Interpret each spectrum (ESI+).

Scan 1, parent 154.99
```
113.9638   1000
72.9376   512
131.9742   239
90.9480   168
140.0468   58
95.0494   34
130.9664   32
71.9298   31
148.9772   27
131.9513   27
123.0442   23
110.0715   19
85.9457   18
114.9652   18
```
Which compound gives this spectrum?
Likely inorganic or metal-containing ion. Estimated probability 0.80. Eluted at 141 s.

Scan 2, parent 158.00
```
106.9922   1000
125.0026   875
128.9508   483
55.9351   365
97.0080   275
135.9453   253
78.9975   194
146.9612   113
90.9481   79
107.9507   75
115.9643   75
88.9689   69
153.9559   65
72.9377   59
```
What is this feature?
Likely inorganic or metal-containing ion. Estimated probability 0.80. Eluted at 155 s.

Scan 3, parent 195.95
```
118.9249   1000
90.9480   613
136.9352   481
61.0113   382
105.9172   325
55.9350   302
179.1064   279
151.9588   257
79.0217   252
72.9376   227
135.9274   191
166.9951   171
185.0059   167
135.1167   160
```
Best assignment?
Likely inorganic or metal-containing ion. Estimated probability 0.80. Eluted at 148 s.

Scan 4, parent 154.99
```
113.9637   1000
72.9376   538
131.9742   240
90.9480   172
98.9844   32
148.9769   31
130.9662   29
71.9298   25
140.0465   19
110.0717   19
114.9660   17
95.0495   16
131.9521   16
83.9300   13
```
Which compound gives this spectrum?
Likely inorganic or metal-containing ion. Estimated probability 0.80. Eluted at 148 s.

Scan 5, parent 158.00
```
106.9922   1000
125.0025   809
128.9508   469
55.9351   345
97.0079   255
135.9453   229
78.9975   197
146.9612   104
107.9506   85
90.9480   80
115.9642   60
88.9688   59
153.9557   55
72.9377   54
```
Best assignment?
Likely inorganic or metal-containing ion. Estimated probability 0.80. Eluted at 146 s.

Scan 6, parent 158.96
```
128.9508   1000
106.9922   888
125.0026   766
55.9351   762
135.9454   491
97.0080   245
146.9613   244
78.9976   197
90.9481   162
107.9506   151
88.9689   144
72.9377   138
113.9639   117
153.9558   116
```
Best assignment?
Likely inorganic or metal-containing ion. Estimated probability 0.80. Eluted at 136 s.

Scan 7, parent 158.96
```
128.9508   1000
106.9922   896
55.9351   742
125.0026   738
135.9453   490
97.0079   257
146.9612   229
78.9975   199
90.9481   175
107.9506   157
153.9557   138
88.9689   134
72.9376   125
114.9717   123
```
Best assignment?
Likely inorganic or metal-containing ion. Estimated probability 0.80. Eluted at 129 s.

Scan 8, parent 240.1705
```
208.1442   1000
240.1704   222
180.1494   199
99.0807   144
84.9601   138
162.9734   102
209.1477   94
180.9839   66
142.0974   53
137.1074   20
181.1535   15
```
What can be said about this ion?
Low-mass fragments fit 142.0974 C6H12N3O+, 99.0807 C6H11O+. Eluted at 130 s.

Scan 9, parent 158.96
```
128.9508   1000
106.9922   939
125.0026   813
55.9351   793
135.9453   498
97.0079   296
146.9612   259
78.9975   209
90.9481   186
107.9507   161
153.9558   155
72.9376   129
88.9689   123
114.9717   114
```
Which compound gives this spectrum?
Likely inorganic or metal-containing ion. Estimated probability 0.80. Eluted at 142 s.

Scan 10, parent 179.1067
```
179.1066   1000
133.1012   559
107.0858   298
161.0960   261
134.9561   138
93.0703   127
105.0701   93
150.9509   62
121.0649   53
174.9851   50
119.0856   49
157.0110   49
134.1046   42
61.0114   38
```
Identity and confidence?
Low-mass fragments fit 161.0960 C11H13O+, 121.0649 C8H9O+, 119.0856 C9H11+, 107.0858 C8H11+, 105.0701 C8H9+, 93.0703 C7H9+. Eluted at 134 s.

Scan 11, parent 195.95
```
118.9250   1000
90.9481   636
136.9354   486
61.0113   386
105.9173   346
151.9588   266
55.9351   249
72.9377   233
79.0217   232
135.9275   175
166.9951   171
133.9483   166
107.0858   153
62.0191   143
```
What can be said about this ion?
Likely inorganic or metal-containing ion. Estimated probability 0.80. Eluted at 130 s.

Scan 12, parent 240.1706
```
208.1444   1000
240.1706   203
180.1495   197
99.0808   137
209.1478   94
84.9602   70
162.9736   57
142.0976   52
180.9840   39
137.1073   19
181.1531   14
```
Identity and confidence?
Low-mass fragments fit 142.0976 C6H12N3O+, 99.0808 C6H11O+. Eluted at 139 s.

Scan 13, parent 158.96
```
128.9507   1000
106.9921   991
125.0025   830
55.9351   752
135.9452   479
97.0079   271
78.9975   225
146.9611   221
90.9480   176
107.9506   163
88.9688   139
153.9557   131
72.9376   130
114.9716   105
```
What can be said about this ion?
Likely inorganic or metal-containing ion. Estimated probability 0.80. Eluted at 146 s.

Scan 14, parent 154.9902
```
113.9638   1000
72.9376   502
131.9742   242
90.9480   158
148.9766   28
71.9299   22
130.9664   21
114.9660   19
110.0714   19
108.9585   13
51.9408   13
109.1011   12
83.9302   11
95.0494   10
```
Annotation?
Likely inorganic or metal-containing ion. Estimated probability 0.80. Eluted at 157 s.

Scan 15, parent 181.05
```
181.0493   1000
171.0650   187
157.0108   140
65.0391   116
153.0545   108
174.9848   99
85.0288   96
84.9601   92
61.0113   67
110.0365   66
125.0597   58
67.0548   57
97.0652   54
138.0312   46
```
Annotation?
Low-mass fragments fit 153.0545 C8H9O3+, 125.0597 C7H9O2+, 85.0288 C4H5O2+, 67.0548 C5H7+, 65.0391 C5H5+. Eluted at 140 s.

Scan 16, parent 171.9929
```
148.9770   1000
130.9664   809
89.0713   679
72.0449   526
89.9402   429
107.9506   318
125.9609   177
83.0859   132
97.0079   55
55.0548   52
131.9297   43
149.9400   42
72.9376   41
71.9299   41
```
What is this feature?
Likely inorganic or metal-containing ion. Estimated probability 0.80. Eluted at 158 s.

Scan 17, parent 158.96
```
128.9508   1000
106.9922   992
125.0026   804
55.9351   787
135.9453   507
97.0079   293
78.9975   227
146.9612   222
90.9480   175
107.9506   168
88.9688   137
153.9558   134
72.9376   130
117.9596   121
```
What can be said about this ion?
Likely inorganic or metal-containing ion. Estimated probability 0.80. Eluted at 155 s.

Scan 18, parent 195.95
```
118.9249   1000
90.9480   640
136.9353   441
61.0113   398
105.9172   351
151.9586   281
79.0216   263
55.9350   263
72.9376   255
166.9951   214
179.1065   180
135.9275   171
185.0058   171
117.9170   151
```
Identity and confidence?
Likely inorganic or metal-containing ion. Estimated probability 0.80. Eluted at 157 s.

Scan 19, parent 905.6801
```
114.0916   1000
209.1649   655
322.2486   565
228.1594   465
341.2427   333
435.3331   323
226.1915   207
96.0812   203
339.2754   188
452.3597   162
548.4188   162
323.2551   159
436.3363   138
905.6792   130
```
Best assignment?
Low-mass fragments fit 114.0916 C6H12NO+, 96.0812 C6H10N+. Eluted at 150 s.

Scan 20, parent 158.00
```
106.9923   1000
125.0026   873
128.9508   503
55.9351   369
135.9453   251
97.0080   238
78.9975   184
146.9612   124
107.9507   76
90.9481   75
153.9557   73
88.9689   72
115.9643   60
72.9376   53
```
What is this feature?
Likely inorganic or metal-containing ion. Estimated probability 0.80. Eluted at 140 s.

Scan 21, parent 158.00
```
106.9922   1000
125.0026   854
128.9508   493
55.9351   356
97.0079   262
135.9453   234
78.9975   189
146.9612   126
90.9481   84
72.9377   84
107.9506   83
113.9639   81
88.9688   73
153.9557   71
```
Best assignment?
Likely inorganic or metal-containing ion. Estimated probability 0.80. Eluted at 135 s.

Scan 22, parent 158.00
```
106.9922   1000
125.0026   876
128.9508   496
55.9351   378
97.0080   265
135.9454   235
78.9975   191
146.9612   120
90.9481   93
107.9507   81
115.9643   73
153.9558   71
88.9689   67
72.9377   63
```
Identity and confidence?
Likely inorganic or metal-containing ion. Estimated probability 0.80. Eluted at 152 s.

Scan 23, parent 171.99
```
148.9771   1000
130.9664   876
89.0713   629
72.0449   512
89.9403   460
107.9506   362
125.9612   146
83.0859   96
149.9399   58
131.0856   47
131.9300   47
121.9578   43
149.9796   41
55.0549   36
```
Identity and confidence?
Likely inorganic or metal-containing ion. Estimated probability 0.80. Eluted at 154 s.

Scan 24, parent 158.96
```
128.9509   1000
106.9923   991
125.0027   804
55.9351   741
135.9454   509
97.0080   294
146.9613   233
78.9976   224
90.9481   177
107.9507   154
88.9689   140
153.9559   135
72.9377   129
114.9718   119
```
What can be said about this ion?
Likely inorganic or metal-containing ion. Estimated probability 0.80. Eluted at 151 s.

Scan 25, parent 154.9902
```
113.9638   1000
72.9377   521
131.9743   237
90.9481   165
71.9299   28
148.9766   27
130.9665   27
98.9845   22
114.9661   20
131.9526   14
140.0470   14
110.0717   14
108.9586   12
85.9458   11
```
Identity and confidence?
Likely inorganic or metal-containing ion. Estimated probability 0.80. Eluted at 152 s.

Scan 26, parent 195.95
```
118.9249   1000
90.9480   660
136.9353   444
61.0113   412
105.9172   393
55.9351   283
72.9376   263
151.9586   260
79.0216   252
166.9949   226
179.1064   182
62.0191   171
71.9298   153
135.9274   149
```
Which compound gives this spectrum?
Likely inorganic or metal-containing ion. Estimated probability 0.80. Eluted at 153 s.

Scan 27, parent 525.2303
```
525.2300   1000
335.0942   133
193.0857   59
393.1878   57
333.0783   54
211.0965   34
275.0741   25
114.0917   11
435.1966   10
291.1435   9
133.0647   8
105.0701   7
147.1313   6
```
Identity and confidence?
Low-mass fragments fit 133.0647 C9H9O+, 114.0917 C6H12NO+, 105.0701 C8H9+. Eluted at 130 s.

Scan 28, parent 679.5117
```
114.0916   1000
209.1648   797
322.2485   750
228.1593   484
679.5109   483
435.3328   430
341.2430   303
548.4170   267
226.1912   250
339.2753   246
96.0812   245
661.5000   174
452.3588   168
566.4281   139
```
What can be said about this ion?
Low-mass fragments fit 114.0916 C6H12NO+, 96.0812 C6H10N+. Eluted at 136 s.

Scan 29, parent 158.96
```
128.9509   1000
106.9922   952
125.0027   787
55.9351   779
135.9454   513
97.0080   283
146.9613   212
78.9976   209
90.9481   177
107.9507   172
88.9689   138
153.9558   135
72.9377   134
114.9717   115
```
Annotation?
Likely inorganic or metal-containing ion. Estimated probability 0.80. Eluted at 139 s.

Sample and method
Species: Euphorbiaceae
Mass spectrometer: Q-Exactive Plus
Preparation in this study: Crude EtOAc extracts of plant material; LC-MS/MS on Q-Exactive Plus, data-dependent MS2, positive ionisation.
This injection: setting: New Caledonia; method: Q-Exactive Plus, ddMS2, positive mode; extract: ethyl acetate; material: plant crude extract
Study: New Caledonian Euphorbiaceae part2
MassIVE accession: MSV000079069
